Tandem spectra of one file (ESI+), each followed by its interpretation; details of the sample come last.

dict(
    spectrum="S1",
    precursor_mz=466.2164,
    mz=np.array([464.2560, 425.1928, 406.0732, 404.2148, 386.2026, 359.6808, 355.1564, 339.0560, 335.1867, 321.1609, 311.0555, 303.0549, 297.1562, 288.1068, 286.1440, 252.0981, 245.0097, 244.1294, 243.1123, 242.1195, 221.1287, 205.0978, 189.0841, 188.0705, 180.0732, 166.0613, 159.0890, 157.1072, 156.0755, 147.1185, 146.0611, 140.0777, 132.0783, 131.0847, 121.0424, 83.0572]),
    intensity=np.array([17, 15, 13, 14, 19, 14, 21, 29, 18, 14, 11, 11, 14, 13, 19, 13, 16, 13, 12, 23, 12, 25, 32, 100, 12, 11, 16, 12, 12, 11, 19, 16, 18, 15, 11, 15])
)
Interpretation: Small ions: 131.0847 C10H11+. Formula: undetermined. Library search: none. Retention time: 2.0 min.

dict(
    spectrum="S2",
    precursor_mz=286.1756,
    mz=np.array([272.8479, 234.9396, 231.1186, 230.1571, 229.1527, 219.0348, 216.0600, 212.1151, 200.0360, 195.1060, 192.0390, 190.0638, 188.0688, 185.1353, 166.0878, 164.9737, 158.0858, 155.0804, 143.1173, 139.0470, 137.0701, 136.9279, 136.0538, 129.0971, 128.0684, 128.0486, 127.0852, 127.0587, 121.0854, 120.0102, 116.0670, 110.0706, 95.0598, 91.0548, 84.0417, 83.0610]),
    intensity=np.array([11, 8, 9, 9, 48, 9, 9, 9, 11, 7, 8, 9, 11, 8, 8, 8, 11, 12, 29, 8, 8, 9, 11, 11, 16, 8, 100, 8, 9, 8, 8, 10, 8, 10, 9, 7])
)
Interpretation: The ion is C13H24N3O4+. This scan alone may not settle the call. Retention time: 2.1 min.

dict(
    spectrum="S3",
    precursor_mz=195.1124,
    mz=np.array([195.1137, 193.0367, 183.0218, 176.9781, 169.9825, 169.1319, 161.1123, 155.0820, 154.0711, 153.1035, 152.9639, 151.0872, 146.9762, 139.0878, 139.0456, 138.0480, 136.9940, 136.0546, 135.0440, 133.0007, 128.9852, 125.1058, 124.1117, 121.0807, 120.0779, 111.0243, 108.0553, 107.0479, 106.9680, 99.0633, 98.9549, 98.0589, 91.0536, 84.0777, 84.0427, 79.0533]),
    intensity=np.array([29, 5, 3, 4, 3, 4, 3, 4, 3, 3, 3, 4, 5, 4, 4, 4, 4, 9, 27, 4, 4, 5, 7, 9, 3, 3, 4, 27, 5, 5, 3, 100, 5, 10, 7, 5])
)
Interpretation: Ion formula probably C10H15N2O2+. Retention time: 2.1 min.

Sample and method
Species: Gardnerella vaginalis
Mass spectrometer: maXis
Study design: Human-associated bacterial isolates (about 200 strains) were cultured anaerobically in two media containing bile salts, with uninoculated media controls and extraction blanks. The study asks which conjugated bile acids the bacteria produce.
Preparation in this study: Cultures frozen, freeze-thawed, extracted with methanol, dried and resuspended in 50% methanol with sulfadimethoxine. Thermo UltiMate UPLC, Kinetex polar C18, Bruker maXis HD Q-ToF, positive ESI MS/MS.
Run details: medium: reinforced clostridial medium with bile salts; material: bacterial culture; method: polar C18 reverse phase, positive ESI, maXis Q-ToF; time: 72 h anaerobic incubation; strain: Gardnerella vaginalis JCP7659; extract: methanol
Project: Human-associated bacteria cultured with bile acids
